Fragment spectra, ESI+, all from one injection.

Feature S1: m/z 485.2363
# intense [> 33 %]
260.1242 [C10H18N3O5+] 357.1771 [C15H25N4O6+] 485.2345 [C20H33N6O8+ precursor]
# moderate [8–33 %]
86.0607 [C4H8NO+] 127.0868 [C6H11N2O+] 155.0816 [C7H11N2O2+] 169.0972 [C8H13N2O2+] 171.0765 [C7H11N2O3+] 187.1079 [C8H15N2O3+] 226.1187 [C10H16N3O3+]
ID: Likely formula C20H32N6O8 ([M+H]+, ion C20H33N6O8+). Retention time: 0.7 min.

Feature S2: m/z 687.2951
# intense [> 33 %]
86.0607 [C4H8NO+] 127.0869 [C6H11N2O+] 155.0816 [C7H11N2O2+] 171.0765 [C7H11N2O3+] 559.2366 [C22H35N6O11+] 687.2936 [C27H43N8O13+ precursor]
# moderate [8–33 %]
143.0817 [C6H11N2O2+] 300.1193 [C12H18N3O6+] 462.1830 [C17H28N5O10+] 525.2314
ID: Likely formula C27H42N8O13 ([M+H]+, ion C27H43N8O13+). Class: Polypeptides. Retention time: 0.7 min.

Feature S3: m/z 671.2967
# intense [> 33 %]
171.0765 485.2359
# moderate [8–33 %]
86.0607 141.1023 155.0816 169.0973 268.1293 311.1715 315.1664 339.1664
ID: Small ions: 171.0765 C7H11N2O3+, 169.0973 C8H13N2O2+, 155.0816 C7H11N2O2+, 141.1023 C7H13N2O+, 86.0607 C4H8NO+. Formula: undetermined. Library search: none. Retention time: 0.9 min.

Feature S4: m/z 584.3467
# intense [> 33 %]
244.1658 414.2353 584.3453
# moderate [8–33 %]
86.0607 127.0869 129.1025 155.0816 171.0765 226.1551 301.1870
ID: Small ions: 171.0765 C7H11N2O3+, 155.0816 C7H11N2O2+, 129.1025 C6H13N2O+, 127.0869 C6H11N2O+, 86.0607 C4H8NO+. Formula: undetermined. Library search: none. Retention time: 0.9 min.

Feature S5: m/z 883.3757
# intense [> 33 %]
127.0868 [C6H11N2O+] 155.0816 [C7H11N2O2+] 189.0871 [C7H13N2O4+] 286.1398 [C12H20N3O5+]
# moderate [8–33 %]
86.0606 [C4H8NO+] 187.0715 [C7H11N2O4+] 226.1186 [C10H16N3O3+] 266.1135 [C12H16N3O4+] 511.2512 883.3813 [C36H55N10O16+ precursor]
ID: Likely formula C36H54N10O16 ([M+H]+, ion C36H55N10O16+). Retention time: 1.1 min.

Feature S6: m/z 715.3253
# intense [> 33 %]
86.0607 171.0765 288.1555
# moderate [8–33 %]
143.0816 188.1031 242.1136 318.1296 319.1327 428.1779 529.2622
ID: Small ions: 171.0765 C7H11N2O3+, 143.0816 C6H11N2O2+, 86.0607 C4H8NO+. Ranked ion formulas (unconfirmed): C28H51N4O17+ 0.28. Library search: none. Retention time: 1.2 min.

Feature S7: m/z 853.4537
# intense [> 33 %]
171.0766 [C7H11N2O3+] 853.4533 [C36H61N12O12+ precursor]
# moderate [8–33 %]
86.0607 [C4H8NO+] 115.0870 [C5H11N2O+] 143.0817 [C6H11N2O2+] 188.1031 [C7H14N3O3+] 212.1395 [C10H18N3O2+] 255.1452 425.2146
# faint [≤ 8 %]
256.1656 [C12H22N3O3+]
ID: Best ion formula, uncertain: C36H61N12O12+. Retention time: 1.2 min.

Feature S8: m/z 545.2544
# intense [> 33 %]
86.0607 [C4H8NO+] 171.0765 [C7H11N2O3+] 318.1298 [C12H20N3O7+]
# moderate [8–33 %]
86.0970 [C5H12N+] 143.0816 [C6H11N2O2+] 176.0820 [C9H10N3O+] 205.0820 [C7H13N2O5+] 335.1716 375.1507 [C14H23N4O8+]
# faint [≤ 8 %]
189.0871 [C7H13N2O4+]
ID: Likely formula C22H36N6O10 ([M+H]+, ion C22H37N6O10+). This scan alone may not settle the call. Retention time: 1.4 min.

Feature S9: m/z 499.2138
# intense [> 33 %]
157.0973 [C7H13N2O2+] 167.0816 [C8H11N2O2+] 335.1352 353.1458 [C15H21N4O6+] 392.1566 [C17H22N5O6+]
# moderate [8–33 %]
185.0922 [C8H13N2O3+] 266.1137 [C12H16N3O4+] 325.1508 331.1614 [C13H23N4O6+] 364.1617
ID: Likely formula C20H30N6O9 ([M+H]+, ion C20H31N6O9+). Class: Polypeptides. Retention time: 1.4 min.
Ranked candidates for C20H30N6O9 [M+H]+: CC(NC(=O)CNC(=O)C(CO)NC(=O)C1CCCN1C(=O)CNC(=O)C1CCC(=O)N1)C(=O)O (in silico): 20%; none of these: 80%

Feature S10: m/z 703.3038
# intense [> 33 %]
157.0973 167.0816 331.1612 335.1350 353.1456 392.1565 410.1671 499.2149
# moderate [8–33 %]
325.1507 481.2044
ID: Small ions: 157.0973 C7H13N2O2+. Formula: undetermined. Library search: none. Retention time: 1.5 min.

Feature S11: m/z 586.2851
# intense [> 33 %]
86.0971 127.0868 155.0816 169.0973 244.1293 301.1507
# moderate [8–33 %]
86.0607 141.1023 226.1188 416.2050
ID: Small ions: 169.0973 C8H13N2O2+, 155.0816 C7H11N2O2+, 141.1023 C7H13N2O+, 127.0868 C6H11N2O+, 86.0971 C5H12N+, 86.0607 C4H8NO+. Often a marker: 86.0971 (leucine or isoleucine immonium); isomers are possible. Formula: undetermined. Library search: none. Retention time: 1.5 min.

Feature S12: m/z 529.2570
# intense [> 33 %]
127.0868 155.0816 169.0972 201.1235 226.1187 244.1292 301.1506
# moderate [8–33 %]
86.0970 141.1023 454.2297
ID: Small ions: 155.0816 C7H11N2O2+, 141.1023 C7H13N2O+, 127.0868 C6H11N2O+, 86.0970 C5H12N+. Formula: undetermined. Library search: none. Retention time: 1.8 min.

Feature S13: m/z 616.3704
# intense [> 33 %]
86.0970 [C5H12N+] 145.0972 [C6H13N2O2+] 171.0764 [C7H11N2O3+] 446.2610 [C19H36N5O7+] 616.3675 [C27H50N7O9+ precursor]
# moderate [8–33 %]
86.0606 [C4H8NO+] 128.0708 [C6H10NO2+] 143.0815 [C6H11N2O2+] 163.1077 [C6H15N2O3+] 284.1605 [C13H22N3O4+]
ID: Best ion formula, uncertain: C27H50N7O9+. This scan alone may not settle the call. Retention time: 2.0 min.

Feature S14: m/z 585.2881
# intense [> 33 %]
229.1548 [C11H21N2O3+] 399.2240
# moderate [8–33 %]
86.0606 [C4H8NO+] 127.0868 [C6H11N2O+] 155.0815 [C7H11N2O2+] 171.0764 [C7H11N2O3+] 286.1761 [C13H24N3O4+]
# faint [≤ 8 %]
143.0815 [C6H11N2O2+] 268.1292 [C12H18N3O4+] 353.2185
ID: Likely formula C25H40N6O10 ([M+H]+, ion C25H41N6O10+). Retention time: 2.2 min.

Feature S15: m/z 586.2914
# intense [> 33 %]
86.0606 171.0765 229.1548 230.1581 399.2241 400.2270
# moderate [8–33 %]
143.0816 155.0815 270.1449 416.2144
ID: Small ions: 171.0765 C7H11N2O3+, 155.0815 C7H11N2O2+, 143.0816 C6H11N2O2+, 86.0606 C4H8NO+. Formula: undetermined. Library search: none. Retention time: 2.3 min.

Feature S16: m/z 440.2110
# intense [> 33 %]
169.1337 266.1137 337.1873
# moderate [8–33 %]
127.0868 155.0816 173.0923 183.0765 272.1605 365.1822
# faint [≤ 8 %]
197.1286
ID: Small ions: 173.0923 C7H13N2O3+, 169.1337 C9H17N2O+, 155.0816 C7H11N2O2+, 127.0868 C6H11N2O+. Formula: undetermined. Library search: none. Retention time: 2.5 min.

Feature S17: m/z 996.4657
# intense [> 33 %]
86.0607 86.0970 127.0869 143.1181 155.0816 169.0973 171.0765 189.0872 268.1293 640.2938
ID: Small ions: 171.0765 C7H11N2O3+, 169.0973 C8H13N2O2+, 155.0816 C7H11N2O2+, 143.1181 C7H15N2O+, 127.0869 C6H11N2O+, 86.0970 C5H12N+, 86.0607 C4H8NO+. Often a marker: 86.0970 (leucine or isoleucine immonium); isomers are possible. Formula: undetermined. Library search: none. Retention time: 2.6 min.

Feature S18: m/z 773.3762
# intense [> 33 %]
263.1062 [C18H15O2+] 417.1805 [C25H25N2O4+]
# moderate [8–33 %]
86.0971 [C5H12N+] 127.0868 [C6H11N2O+] 143.1180 [C7H15N2O+] 155.0816 [C7H11N2O2+] 171.0765 [C7H11N2O3+] 199.1079 [C9H15N2O3+] 240.1343 [C11H18N3O3+] 320.1276
ID: Best ion formula, uncertain: C42H53N4O10+. Retention time: 2.7 min.

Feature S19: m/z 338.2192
# intense [> 33 %]
338.2188 [C16H28N5O3+ precursor]
# moderate [8–33 %]
112.0873 [C5H10N3+] 193.1451 [C10H17N4+]
# faint [≤ 8 %]
128.0820 [C5H10N3O+] 136.1122 [C9H14N+] 195.1626 221.1400 227.1391 [C11H19N2O3+] 233.1650 [C14H21N2O+] 279.1707 [C15H23N2O3+ (CH5N3 lost)]
ID: Likely formula C16H27N5O3 ([M+H]+, ion C16H28N5O3+). Retention time: 2.9 min.
Ranked candidates for C16H27N5O3 [M+H]+: CC(C)C(NC(=O)C1CCCC(C2=CCN(C(=N)N)C2)N1)C(=O)O (in silico): 10%; none of these: 90%

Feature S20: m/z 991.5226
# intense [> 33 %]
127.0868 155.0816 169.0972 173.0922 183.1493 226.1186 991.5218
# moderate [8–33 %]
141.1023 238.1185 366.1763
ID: Small ions: 173.0922 C7H13N2O3+, 155.0816 C7H11N2O2+, 141.1023 C7H13N2O+, 127.0868 C6H11N2O+. Formula: undetermined. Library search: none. Retention time: 3.0 min.

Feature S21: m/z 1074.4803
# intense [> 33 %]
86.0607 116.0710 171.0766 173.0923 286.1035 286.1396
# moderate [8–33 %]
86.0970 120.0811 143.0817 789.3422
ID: Small ions: 173.0923 C7H13N2O3+, 171.0766 C7H11N2O3+, 143.0817 C6H11N2O2+, 120.0811 C8H10N+, 116.0710 C5H10NO2+, 86.0970 C5H12N+, 86.0607 C4H8NO+. Often a marker: 120.0811 (phenylalanine immonium), 86.0970 (leucine or isoleucine immonium); isomers are possible. Formula: undetermined. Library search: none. Retention time: 3.3 min.

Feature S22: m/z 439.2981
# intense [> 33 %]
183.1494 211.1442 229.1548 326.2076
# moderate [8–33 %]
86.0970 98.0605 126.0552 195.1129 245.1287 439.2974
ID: Small ions: 126.0552 C6H8NO2+, 98.0605 C5H8NO+, 86.0970 C5H12N+. Often a marker: 86.0970 (leucine or isoleucine immonium); isomers are possible. Formula: undetermined. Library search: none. Retention time: 3.5 min.

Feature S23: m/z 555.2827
# intense [> 33 %]
86.0971 [C5H12N+] 279.1705 [C15H23N2O3+]
# moderate [8–33 %]
120.0811 [C8H10N+] 166.0864 [C9H12NO2+]
# faint [≤ 8 %]
127.0868 155.0816 229.1548 233.1650 265.1548 311.1608
ID: Best ion formula, uncertain: C29H39N4O7+. Retention time: 3.5 min.

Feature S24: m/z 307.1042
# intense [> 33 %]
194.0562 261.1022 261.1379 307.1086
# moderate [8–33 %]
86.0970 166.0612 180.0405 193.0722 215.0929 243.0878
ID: Likely formula C13H14N4O5 ([M+H]+, ion C13H15N4O5+). Retention time: 3.6 min.

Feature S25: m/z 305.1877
# intense [> 33 %]
146.0966 [C10H12N+] 192.1021 [C11H14NO2+]
# moderate [8–33 %]
86.0970 [C5H12N+] 112.1125 [C7H14N+] 120.0811 [C8H10N+] 305.1870 [C17H25N2O3+ precursor]
# faint [≤ 8 %]
164.1072 259.1833
ID: Likely formula C17H24N2O3 ([M+H]+, ion C17H25N2O3+). Class: Carboxylic acids and derivatives. Retention time: 3.7 min.

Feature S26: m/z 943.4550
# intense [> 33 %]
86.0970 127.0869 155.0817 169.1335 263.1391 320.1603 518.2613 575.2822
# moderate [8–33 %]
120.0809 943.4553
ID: Small ions: 155.0817 C7H11N2O2+, 127.0869 C6H11N2O+, 120.0809 C8H10N+, 86.0970 C5H12N+. Often a marker: 120.0809 (phenylalanine immonium), 86.0970 (leucine or isoleucine immonium); isomers are possible. Formula: undetermined. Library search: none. Retention time: 3.7 min.

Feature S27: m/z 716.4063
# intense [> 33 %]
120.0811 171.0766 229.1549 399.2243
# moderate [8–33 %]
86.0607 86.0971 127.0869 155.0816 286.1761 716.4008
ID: Small ions: 171.0766 C7H11N2O3+, 155.0816 C7H11N2O2+, 127.0869 C6H11N2O+, 120.0811 C8H10N+, 86.0971 C5H12N+, 86.0607 C4H8NO+. Often a marker: 120.0811 (phenylalanine immonium), 86.0971 (leucine or isoleucine immonium); isomers are possible. Formula: undetermined. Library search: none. Retention time: 3.7 min.

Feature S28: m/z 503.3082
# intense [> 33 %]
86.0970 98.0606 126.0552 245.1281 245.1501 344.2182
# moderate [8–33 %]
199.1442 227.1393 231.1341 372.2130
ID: Small ions: 126.0552 C6H8NO2+, 98.0606 C5H8NO+, 86.0970 C5H12N+. Often a marker: 86.0970 (leucine or isoleucine immonium); isomers are possible. Ranked ion formulas (unconfirmed): C23H43N4O8+ 0.15. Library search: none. Retention time: 3.8 min.

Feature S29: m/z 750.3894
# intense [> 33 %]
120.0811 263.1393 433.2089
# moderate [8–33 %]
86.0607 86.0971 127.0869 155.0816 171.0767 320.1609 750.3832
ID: Small ions: 171.0767 C7H11N2O3+, 155.0816 C7H11N2O2+, 127.0869 C6H11N2O+, 120.0811 C8H10N+, 86.0971 C5H12N+, 86.0607 C4H8NO+. Often a marker: 120.0811 (phenylalanine immonium), 86.0971 (leucine or isoleucine immonium); isomers are possible. Formula: undetermined. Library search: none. Retention time: 3.9 min.

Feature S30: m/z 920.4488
# intense [> 33 %]
171.0766 [C7H11N2O3+] 263.1391 [C14H19N2O3+] 433.2085
# moderate [8–33 %]
86.0608 [C4H8NO+] 86.0970 [C5H12N+] 120.0809 [C8H10N+] 143.0817 [C6H11N2O2+] 155.0817 [C7H11N2O2+] 188.1033 [C7H14N3O3+] 320.1612
ID: Likely formula C45H61N9O12 ([M+H]+, ion C45H62N9O12+). Retention time: 4.0 min.

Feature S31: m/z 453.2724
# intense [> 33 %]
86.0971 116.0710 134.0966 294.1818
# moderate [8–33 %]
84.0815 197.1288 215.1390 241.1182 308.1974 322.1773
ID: Small ions: 134.0966 C9H12N+, 116.0710 C5H10NO2+, 86.0971 C5H12N+, 84.0815 C5H10N+. Often a marker: 86.0971 (leucine or isoleucine immonium); isomers are possible. Formula: undetermined. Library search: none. Retention time: 4.0 min.

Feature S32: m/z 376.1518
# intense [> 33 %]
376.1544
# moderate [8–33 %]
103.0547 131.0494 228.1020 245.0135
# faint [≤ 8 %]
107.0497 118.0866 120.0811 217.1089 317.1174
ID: Small ions: 120.0811 C8H10N+, 118.0866 C5H12NO2+, 107.0497 C7H7O+, 103.0547 C8H7+. Often a marker: 120.0811 (phenylalanine immonium); isomers are possible. Formula: undetermined. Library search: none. Retention time: 4.4 min.

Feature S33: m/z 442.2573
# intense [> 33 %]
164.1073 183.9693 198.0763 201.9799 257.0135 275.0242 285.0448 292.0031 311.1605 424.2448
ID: Best ion formula, uncertain: C21H36N3O7+. This scan alone may not settle the call. Some main peaks are unassigned, so the spectrum may be mixed. Retention time: 4.5 min.

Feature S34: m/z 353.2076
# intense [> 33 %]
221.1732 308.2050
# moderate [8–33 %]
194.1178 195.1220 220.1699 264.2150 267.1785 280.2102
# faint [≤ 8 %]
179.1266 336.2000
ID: Ion formula C18H29N2O5+; adduct and structure open. This scan alone may not settle the call. Some main peaks are unassigned, so the spectrum may be mixed. Retention time: 4.5 min.

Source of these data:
Mass spectrometer: Q Exactive
Run details: run type: medium control; method: native ESI with post-column iron addition; extract: PPL SPE, acidified to pH 2; medium: iron-supplemented medium
Study: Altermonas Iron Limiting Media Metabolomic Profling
